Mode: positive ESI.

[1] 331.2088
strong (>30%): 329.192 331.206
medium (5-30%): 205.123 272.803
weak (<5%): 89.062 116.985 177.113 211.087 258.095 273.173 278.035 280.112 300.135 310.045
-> Tentative composition C15H32NaO6+. Another ion of the same compound would help confirm this. Observed at 3.0 min.

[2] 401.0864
strong (>30%): 105.033 [C7H5O+]
medium (5-30%): 89.060 [C4H9O2+] 143.109 155.091 173.095 [C12H13O+] 188.102 271.177 279.051 280.048 312.194 352.060 372.079 383.164 391.220
-> Tentative composition C20H17O9+. Another ion of the same compound would help confirm this. Observed at 3.3 min.

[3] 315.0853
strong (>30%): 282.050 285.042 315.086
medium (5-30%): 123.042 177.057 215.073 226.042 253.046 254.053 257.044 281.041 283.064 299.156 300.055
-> Composition C17H15O6+; not identified further. Observed at 3.4 min.

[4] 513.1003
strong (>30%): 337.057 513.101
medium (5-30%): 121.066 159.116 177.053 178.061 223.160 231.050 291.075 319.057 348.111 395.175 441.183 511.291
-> Tentative composition C23H22NaO12+. This scan alone may not settle the call. Observed at 3.2 min.

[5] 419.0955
strong (>30%): 105.033 [C7H5O+]
medium (5-30%): 87.040 101.022 [C4H5O3+] 106.037 177.037 250.123 251.052 252.060 279.051 286.103 297.051 335.106 383.085 402.089
-> Composition C20H19O10+; not identified further. Likely class: Organooxygen compounds. This scan alone may not settle the call. Observed at 3.2 min.

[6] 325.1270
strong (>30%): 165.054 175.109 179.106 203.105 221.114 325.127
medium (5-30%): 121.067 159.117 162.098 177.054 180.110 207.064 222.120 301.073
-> Unknown. Observed at 2.9 min.

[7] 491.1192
strong (>30%): 145.028 [C9H5O2+] 177.054 [C10H9O3+]
medium (5-30%): 117.030 178.056
weak (<5%): 149.058 [C9H9O2+] 150.064 179.060 201.067 230.135 245.091 246.023 301.062 489.227 489.264
-> Tentative composition C23H23O12+. This scan alone may not settle the call. Observed at 2.8 min.

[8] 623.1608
strong (>30%): 317.065 [C16H13O7+]
medium (5-30%): 127.039 [C6H7O3+] 145.047 187.058 [C8H11O5+] 207.062 318.068
weak (<5%): 123.115 175.034 235.057 271.085 293.118 302.040 316.949 545.147
-> [M+H]+ of C28H30O16; a weak lead is COc1cc(-c2oc3cc(O)cc(O)c3c(=O)c2OC2OC(COC(=O)CC(C)(O)CC(=O)O)C(O)C(O)C2O)ccc1O or something close to it. Observed at 3.0 min.
Structure candidates for C28H30O16 [M+H]+, most likely first: 0.54 COc1cc(-c2oc3cc(O)cc(O)c3c(=O)c2OC2OC(COC(=O)CC(C)(O)CC(=O)O)C(O)C(O)C2O)ccc1O | 0.46 something else

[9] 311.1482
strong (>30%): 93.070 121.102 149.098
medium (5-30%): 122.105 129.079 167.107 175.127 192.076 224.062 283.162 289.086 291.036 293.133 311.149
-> Likely formula C16H22O6 ([M+H]+, ion C16H23O6+). Observed at 3.1 min.

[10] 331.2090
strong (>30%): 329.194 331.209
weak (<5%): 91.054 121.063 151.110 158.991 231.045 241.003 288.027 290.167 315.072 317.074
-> Tentative composition C15H32NaO6+. Another ion of the same compound would help confirm this. Observed at 3.0 min.

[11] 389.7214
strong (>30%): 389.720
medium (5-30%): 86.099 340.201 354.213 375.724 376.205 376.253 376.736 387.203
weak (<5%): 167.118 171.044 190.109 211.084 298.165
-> Unassigned. Observed at 3.0 min.

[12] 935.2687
strong (>30%): 303.084 [C16H15O6+] 630.169
medium (5-30%): 304.089 359.041 377.054 [C10H17O15+] 395.068 449.145 [C22H25O10+] 466.145 [C22H26O11+•] 476.115 [C19H24O14+•] 630.666 631.167 [C23H35O20+] 667.153 [C22H35O23+] 668.159 685.167 [C22H37O24+]
-> Likely formula C39H50O26 ([M+H]+, ion C39H51O26+). Observed at 2.8 min.

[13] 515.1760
strong (>30%): 127.038 [C6H7O3+] 145.048 [C6H9O4+] 291.071 [C11H15O9+] 375.093 [C15H19O11+] 393.104 513.099
medium (5-30%): 85.028 [C4H5O2+] 109.029 [C6H5O2+] 128.039 159.029 [C6H7O5+] 177.055 [C10H9O3+] 213.040 [C9H9O6+] 229.068 231.051
-> Likely formula C23H30O13 ([M+H]+, ion C23H31O13+). Observed at 3.1 min.

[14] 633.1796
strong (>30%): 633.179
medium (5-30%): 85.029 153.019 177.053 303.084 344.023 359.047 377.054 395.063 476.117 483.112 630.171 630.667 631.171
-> Composition C28H34NaO15+; not identified further. This scan alone may not settle the call. Observed at 2.8 min.

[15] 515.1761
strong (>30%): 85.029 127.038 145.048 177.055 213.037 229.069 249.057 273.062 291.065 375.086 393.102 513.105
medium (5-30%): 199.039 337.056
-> Tentative composition C23H31O13+. This scan alone may not settle the call. Observed at 3.1 min.

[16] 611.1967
strong (>30%): 301.070 [C16H13O6+] 303.085 [C16H15O6+] 463.124 [C22H23O11+] 609.183
medium (5-30%): 129.054 [C6H9O3+] 147.064 [C6H11O4+] 153.017 [C7H5O4+] 258.051 [C14H10O5+•] 286.046 [C15H10O6+•] 302.074 304.089 449.144 [C22H25O10+] 464.127 465.138 [C22H25O11+]
-> Likely Hesperidin, COc1ccc(C2CC(=O)c3c(O)cc(OC4OC(COC5OC(C)C(O)C(O)C5O)C(O)C(O)C4O)cc3O2)cc1O or a close isomer (C28H34O15, [M+H]+). Likely class: Flavonoids. Observed at 2.8 min.
Structure candidates for C28H34O15 [M+H]+, most likely first: 0.35 Hesperidin, COc1ccc(C2CC(=O)c3c(O)cc(OC4OC(COC5OC(C)C(O)C(O)C5O)C(O)C(O)C4O)cc3O2)cc1O | 0.04 Neohesperidin, COc1ccc(C2CC(=O)c3c(O)cc(OC4OC(CO)C(O)C(O)C4OC4OC(C)C(O)C(O)C4O)cc3O2)cc1O | 0.04 Clematin, COc1cc(C2CC(=O)c3c(O)cc(OC4OC(COC5OC(C)C(O)C(O)C5O)C(O)C(O)C4O)cc3O2)ccc1O | 0.04 COc1ccc(C=CC(=O)c2c(O)cc(OC3OC(CO)C(O)C(O)C3OC3OC(C)C(O)C(O)C3O)cc2O)cc1O | 0.53 something else

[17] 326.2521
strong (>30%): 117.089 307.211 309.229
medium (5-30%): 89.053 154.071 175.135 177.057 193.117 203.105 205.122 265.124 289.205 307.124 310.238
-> Composition C15H36NO6+; not identified further. This scan alone may not settle the call. Some main peaks are unassigned, so the spectrum may be mixed. Observed at 3.0 min.

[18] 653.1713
strong (>30%): 347.075 [C17H15O8+]
medium (5-30%): 127.039 [C6H7O3+] 332.053 348.080
weak (<5%): 145.048 163.056 177.056 205.118 261.051 317.029 325.159 333.050 349.088 635.176
-> [M+H]+ of C29H32O17; a weak lead is COc1cc(-c2oc3c(OC)c(O)cc(O)c3c(=O)c2OC2OC(COC(=O)CC(C)(O)CC(=O)O)C(O)C(O)C2O)ccc1O or something close to it. This scan alone may not settle the call. Observed at 2.9 min.
Structure candidates for C29H32O17 [M+H]+, most likely first: 0.08 COc1cc(-c2oc3c(OC)c(O)cc(O)c3c(=O)c2OC2OC(COC(=O)CC(C)(O)CC(=O)O)C(O)C(O)C2O)ccc1O | 0.06 COc1cc(-c2oc3cc(O)cc(O)c3c(=O)c2OC2OC(COC(=O)CC(C)(O)CC(=O)O)C(O)C(O)C2O)cc(OC)c1O (in silico) | 0.86 something else

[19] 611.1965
strong (>30%): 219.101 [C13H15O3+] 301.071 [C16H13O6+] 303.084 [C16H15O6+] 463.124 [C22H23O11+]
medium (5-30%): 153.016 177.052 220.106 237.108 258.050 [C14H10O5+•] 286.045 [C15H10O6+•] 302.080 304.089 465.138 [C22H25O11+] 609.174
-> Likely Hesperidin, COc1ccc(C2CC(=O)c3c(O)cc(OC4OC(COC5OC(C)C(O)C(O)C5O)C(O)C(O)C4O)cc3O2)cc1O or a close isomer (C28H34O15, [M+H]+). Likely class: Flavonoids. Observed at 2.9 min.
Structure candidates for C28H34O15 [M+H]+, most likely first: 0.33 Hesperidin, COc1ccc(C2CC(=O)c3c(O)cc(OC4OC(COC5OC(C)C(O)C(O)C5O)C(O)C(O)C4O)cc3O2)cc1O | 0.04 Neohesperidin, COc1ccc(C2CC(=O)c3c(O)cc(OC4OC(CO)C(O)C(O)C4OC4OC(C)C(O)C(O)C4O)cc3O2)cc1O | 0.04 Clematin, COc1cc(C2CC(=O)c3c(O)cc(OC4OC(COC5OC(C)C(O)C(O)C5O)C(O)C(O)C4O)cc3O2)ccc1O | 0.04 COc1ccc(C=CC(=O)c2c(O)cc(OC3OC(CO)C(O)C(O)C3OC3OC(C)C(O)C(O)C3O)cc2O)cc1O | 0.55 something else

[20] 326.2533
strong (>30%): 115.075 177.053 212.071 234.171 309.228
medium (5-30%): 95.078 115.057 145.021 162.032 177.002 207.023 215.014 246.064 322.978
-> Composition C15H36NO6+; not identified further. This scan alone may not settle the call. Some main peaks are unassigned, so the spectrum may be mixed. Observed at 3.1 min.

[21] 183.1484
strong (>30%): 156.138 [C9H18NO+ loss of HCN] 183.148 [precursor]
medium (5-30%): 95.088 97.989 121.086 140.028 149.129 157.022 157.134 [C8H17N2O+ loss of C2H2] 159.969 166.922 167.104 171.067 177.981
-> Likely formula C10H18N2O ([M+H]+, ion C10H19N2O+). This scan alone may not settle the call. Observed at 2.9 min.

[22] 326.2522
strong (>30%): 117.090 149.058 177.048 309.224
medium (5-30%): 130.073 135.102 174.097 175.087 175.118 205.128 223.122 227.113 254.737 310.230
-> Composition C15H36NO6+; not identified further. This scan alone may not settle the call. Some main peaks are unassigned, so the spectrum may be mixed. Observed at 3.0 min.

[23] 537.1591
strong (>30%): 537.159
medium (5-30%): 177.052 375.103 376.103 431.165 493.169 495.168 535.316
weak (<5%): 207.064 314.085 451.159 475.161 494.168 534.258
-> Tentative composition C23H30NaO13+. This scan alone may not settle the call. Observed at 3.1 min.

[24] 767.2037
strong (>30%): 317.064 [C16H13O7+]
medium (5-30%): 127.038 [C6H7O3+] 145.049 [C6H9O4+] 163.058 271.081 [C12H15O7+] 289.091 [C12H17O8+] 318.067 349.111 [C14H21O10+] 433.135 [C18H25O12+] 767.205 [precursor]
weak (<5%): 85.029 99.043 [C5H7O2+] 103.040 307.098
-> Likely formula C34H38O20 ([M+H]+, ion C34H39O20+). Observed at 3.3 min.
Structure candidates for C34H38O20 [M+H]+, most likely first: 0.11 COc1cc(-c2oc3cc(O)cc(O)c3c(=O)c2OC2OC(COC(=O)CC(C)(O)CC(=O)O)C(O)C(O)C2OC2OC(C)C(=O)C(O)C2O)ccc1O (in silico) | 0.89 something else

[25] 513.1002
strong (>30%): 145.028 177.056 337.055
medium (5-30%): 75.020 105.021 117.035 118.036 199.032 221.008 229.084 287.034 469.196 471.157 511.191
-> Tentative formulas, best first: C17H23N4NaO11P+ 0.08. Observed at 3.2 min.

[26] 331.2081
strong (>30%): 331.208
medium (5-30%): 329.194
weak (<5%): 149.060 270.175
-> Tentative composition C15H32NaO6+. Another ion of the same compound would help confirm this. Observed at 3.0 min.

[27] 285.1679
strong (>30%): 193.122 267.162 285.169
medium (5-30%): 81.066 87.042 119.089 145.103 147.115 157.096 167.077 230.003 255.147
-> Tentatively Dihydroartemisinin, CC1CCC2C(C)C(O)OC3OC4(C)CCC1C32OO4 (C15H24O5, [M+H]+). Observed at 2.9 min.

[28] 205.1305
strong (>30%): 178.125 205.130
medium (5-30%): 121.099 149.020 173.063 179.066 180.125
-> Composition C10H18N2NaO+; not identified further. This scan alone may not settle the call. Observed at 2.9 min.

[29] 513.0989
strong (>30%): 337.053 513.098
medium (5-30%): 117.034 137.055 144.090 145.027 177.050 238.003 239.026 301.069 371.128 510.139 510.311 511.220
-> Tentative composition C23H22NaO12+. This scan alone may not settle the call. Observed at 3.2 min.

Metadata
Organism: Citrus sinensis
Acquired on: maXis 4G
Extract: ethanol (100%)
Material: leaf
Title: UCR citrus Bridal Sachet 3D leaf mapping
